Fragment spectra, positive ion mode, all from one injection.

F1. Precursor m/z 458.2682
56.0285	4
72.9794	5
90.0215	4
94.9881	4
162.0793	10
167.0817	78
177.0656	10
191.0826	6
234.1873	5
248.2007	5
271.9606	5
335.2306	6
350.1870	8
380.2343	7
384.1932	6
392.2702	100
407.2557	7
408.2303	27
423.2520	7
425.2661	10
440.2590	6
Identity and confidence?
Ranked ion formulas (unconfirmed): C25H36N3O5+ 0.49. It comes off at 72.4 min.

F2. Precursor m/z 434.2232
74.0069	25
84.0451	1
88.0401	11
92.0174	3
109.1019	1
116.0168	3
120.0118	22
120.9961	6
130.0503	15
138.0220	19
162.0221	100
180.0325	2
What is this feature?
By mass alone: 130.0503 C5H8NO3+, 88.0401 C3H6NO2+. Ranked ion formulas (unconfirmed): C20H36NO7S+ 0.40. It comes off at 73.1 min.

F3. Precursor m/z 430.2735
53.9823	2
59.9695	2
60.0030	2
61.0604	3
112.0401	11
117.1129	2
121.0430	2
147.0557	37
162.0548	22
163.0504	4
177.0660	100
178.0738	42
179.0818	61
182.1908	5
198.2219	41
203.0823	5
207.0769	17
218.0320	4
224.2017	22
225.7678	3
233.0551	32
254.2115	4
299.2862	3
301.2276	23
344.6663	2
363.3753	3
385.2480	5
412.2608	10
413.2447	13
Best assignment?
Tentative composition C24H36N3O4+. It comes off at 73.5 min.
Assigned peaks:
413.2447 C24H33N2O4+ loss of NH3
412.2608 C24H34N3O3+ loss of H2O
385.2480 C23H33N2O3+ loss of CH3NO
301.2276 C19H29N2O+
254.2115 C15H28NO2+
233.0551 C11H9N2O4+
224.2017 C14H26NO+
207.0769 C10H11N2O3+
203.0823 C11H11N2O2+
198.2219 C13H28N+
182.1908 C12H24N+
179.0818 C9H11N2O2+
178.0738 C9H10N2O2+•
177.0660 C9H9N2O2+
162.0548 C9H8NO2+
147.0557 C8H7N2O+
112.0401 C5H6NO2+

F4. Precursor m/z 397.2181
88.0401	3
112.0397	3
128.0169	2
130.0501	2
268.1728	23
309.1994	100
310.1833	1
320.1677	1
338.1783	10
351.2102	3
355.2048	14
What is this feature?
Mass differences fit C2H2O to 355.2048, C5H7NO3 to 268.1728. Ranked ion formulas (unconfirmed): C20H33N2O4S+ 0.72. Top candidate: [M+H]+ of C20H32N2O4S. Under C20H33N2O4S+: assigned ions: 355.2048 C18H31N2O3S+, 338.1783 C18H28NO3S+, 309.1994 C17H29N2OS+, 268.1728 C15H26NOS+. It comes off at 73.4 min.

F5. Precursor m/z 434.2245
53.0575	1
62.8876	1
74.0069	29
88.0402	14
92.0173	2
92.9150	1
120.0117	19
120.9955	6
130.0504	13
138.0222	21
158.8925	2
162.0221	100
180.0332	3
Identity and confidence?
By mass alone: 130.0504 C5H8NO3+, 88.0402 C3H6NO2+. It comes off at 72.6 min.

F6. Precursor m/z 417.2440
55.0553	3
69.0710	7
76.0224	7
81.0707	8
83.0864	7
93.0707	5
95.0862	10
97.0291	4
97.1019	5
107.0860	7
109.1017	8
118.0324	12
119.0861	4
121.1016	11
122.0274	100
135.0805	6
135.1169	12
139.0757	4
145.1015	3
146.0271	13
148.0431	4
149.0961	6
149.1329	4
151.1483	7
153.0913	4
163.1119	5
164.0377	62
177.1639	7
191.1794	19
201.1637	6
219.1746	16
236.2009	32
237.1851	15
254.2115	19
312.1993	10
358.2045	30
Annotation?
By mass alone: 151.1483 C11H19+, 135.1169 C10H15+, 121.1016 C9H13+, 109.1017 C8H13+, 107.0860 C8H11+, 97.1019 C7H13+, 95.0862 C7H11+, 83.0864 C6H11+, 81.0707 C6H9+, 69.0710 C5H9+. Ranked ion formulas (unconfirmed): C20H37N2O5S+ 0.17. It comes off at 72.9 min.

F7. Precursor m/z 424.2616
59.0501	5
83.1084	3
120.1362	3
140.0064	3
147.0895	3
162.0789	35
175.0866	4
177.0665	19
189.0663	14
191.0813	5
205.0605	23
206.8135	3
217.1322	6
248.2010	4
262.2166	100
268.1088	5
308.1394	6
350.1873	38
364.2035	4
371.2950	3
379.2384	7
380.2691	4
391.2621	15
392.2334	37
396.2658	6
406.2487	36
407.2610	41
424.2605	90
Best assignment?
Tentative composition C25H34N3O3+. A better scan would help confirm this. It comes off at 72.2 min.
Assigned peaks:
424.2605 precursor
406.2487 C25H32N3O2+ loss of H2O
396.2658 C24H34N3O2+ loss of CO
392.2334 C24H30N3O2+ loss of CH4O
380.2691 C24H34N3O+ loss of CO2
379.2384 C24H31N2O2+ loss of CH3NO
350.1873 C21H24N3O2+ loss of C4H10O
308.1394 C18H18N3O2+
268.1088 C15H14N3O2+
262.2166 C17H28NO+
248.2010 C16H26NO+
205.0605 C10H9N2O3+
191.0813 C10H11N2O2+
189.0663 C10H9N2O2+
177.0665 C9H9N2O2+
162.0789 C9H10N2O+•
59.0501 C3H7O+

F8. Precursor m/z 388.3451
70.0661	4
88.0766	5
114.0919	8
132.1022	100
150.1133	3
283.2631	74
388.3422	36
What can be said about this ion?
[M+H]+ of C22H45NO4; probably 2-[bis(2-hydroxyethyl)amino]ethyl hexadecanoate, CCCCCCCCCCCCCCCC(=O)OCCN(CCO)CCO or a near isomer. Class: Fatty Acyls. It comes off at 70.6 min.
Assigned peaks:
388.3422 precursor
283.2631 C18H35O2+
132.1022 C6H14NO2+
114.0919 C6H12NO+
88.0766 C4H10NO+
70.0661 C4H8N+
Chance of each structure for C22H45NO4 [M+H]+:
0.71 2-[bis(2-hydroxyethyl)amino]ethyl hexadecanoate, CCCCCCCCCCCCCCCC(=O)OCCN(CCO)CCO
0.29 something else

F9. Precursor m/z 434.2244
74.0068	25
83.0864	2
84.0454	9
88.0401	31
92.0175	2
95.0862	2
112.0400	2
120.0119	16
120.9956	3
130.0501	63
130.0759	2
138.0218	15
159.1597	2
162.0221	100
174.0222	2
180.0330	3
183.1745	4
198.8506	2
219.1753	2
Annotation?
By mass alone: 130.0501 C5H8NO3+, 88.0401 C3H6NO2+, 84.0454 C4H6NO+. It comes off at 73.7 min.

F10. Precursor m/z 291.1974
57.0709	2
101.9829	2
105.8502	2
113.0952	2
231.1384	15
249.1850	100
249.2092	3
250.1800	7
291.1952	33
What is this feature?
Tentative composition C18H27O3+. It comes off at 72.5 min.
Assigned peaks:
291.1952 precursor
249.1850 C16H25O2+ loss of C2H2O
231.1384 C15H19O2+ loss of C3H8O
Chance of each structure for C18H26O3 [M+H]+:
0.14 COc1cc(C)c(OC(C)=O)c2c1C(C)CCC2C(C)C
0.86 something else

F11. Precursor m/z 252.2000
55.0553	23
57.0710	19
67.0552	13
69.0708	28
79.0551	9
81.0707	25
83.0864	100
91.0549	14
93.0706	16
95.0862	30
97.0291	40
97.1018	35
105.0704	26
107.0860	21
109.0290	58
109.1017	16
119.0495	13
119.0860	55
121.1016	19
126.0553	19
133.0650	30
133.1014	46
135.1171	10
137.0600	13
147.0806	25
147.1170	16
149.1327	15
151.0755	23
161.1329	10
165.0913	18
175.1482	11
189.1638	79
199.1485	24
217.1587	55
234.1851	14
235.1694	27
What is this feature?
Tentative composition C15H26NO2+. It comes off at 69.7 min.
Assigned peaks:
235.1694 C15H23O2+ loss of NH3
234.1851 C15H24NO+ loss of H2O
217.1587 C15H21O+ loss of H2O + NH3
199.1485 C15H19+ loss of 2 H2O + NH3
189.1638 C14H21+ loss of CH5NO2
175.1482 C13H19+ loss of C2H7NO2
165.0913 C10H13O2+ loss of C5H13N
161.1329 C12H17+ loss of C3H9NO2
151.0755 C9H11O2+
149.1327 C11H17+
147.1170 C11H15+
137.0600 C8H9O2+
135.1171 C10H15+
133.1014 C10H13+
133.0650 C9H9O+
126.0553 C6H8NO2+
121.1016 C9H13+
119.0860 C9H11+
119.0495 C8H7O+
109.1017 C8H13+
109.0290 C6H5O2+
107.0860 C8H11+
105.0704 C8H9+
97.1018 C7H13+
97.0291 C5H5O2+
95.0862 C7H11+
93.0706 C7H9+
91.0549 C7H7+
83.0864 C6H11+
81.0707 C6H9+
79.0551 C6H7+
69.0708 C5H9+
67.0552 C5H7+
57.0710 C4H9+
55.0553 C4H7+

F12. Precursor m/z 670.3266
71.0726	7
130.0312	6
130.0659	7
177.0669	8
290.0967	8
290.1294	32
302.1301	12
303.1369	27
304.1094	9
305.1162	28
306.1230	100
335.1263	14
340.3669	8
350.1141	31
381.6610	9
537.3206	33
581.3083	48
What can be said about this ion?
Tentative composition C37H44N5O7+. It comes off at 73.2 min.
Assigned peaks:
350.1141 C19H16N3O4+
335.1263 C16H19N2O6+
306.1230 C18H16N3O2+
305.1162 C18H15N3O2+•
304.1094 C18H14N3O2+
303.1369 C19H17N3O+•
302.1301 C19H16N3O+
290.1294 C18H16N3O+
290.0967 C22H12N+
177.0669 C9H9N2O2+
130.0659 C9H8N+

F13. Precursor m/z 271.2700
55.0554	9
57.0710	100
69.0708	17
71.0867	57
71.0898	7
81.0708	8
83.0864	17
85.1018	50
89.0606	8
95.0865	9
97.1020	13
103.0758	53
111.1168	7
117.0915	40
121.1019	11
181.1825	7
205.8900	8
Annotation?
By mass alone: 69.0708 C5H9+, 57.0710 C4H9+. It comes off at 73.8 min.

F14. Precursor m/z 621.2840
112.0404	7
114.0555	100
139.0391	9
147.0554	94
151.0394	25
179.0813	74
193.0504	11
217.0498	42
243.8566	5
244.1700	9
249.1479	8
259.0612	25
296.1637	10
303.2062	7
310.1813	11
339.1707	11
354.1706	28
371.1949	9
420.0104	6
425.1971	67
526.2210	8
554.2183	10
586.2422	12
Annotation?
By mass alone: 114.0555 C5H8NO2+, 112.0404 C5H6NO2+. It comes off at 73.0 min.

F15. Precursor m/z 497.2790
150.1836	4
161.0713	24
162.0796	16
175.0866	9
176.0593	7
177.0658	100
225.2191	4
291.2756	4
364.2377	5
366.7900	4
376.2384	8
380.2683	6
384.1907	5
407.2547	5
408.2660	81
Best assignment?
Ranked ion formulas (unconfirmed): C27H37N4O5+ 0.10. It comes off at 72.3 min.

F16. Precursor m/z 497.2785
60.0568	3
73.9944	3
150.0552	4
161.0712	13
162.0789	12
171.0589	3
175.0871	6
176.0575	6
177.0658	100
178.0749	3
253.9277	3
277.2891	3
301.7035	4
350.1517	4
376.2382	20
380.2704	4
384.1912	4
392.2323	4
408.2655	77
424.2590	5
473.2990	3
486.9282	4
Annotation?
Ranked ion formulas (unconfirmed): C27H37N4O5+ 0.09. It comes off at 71.9 min.

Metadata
Sample origin: Streptomyces coelicolor
Mass spectrometer: Diones UltiMate 3000
Preparation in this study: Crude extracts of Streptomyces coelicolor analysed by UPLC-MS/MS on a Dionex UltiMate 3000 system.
Title: Streptomyces data August 2019
Tags: Streptomyces
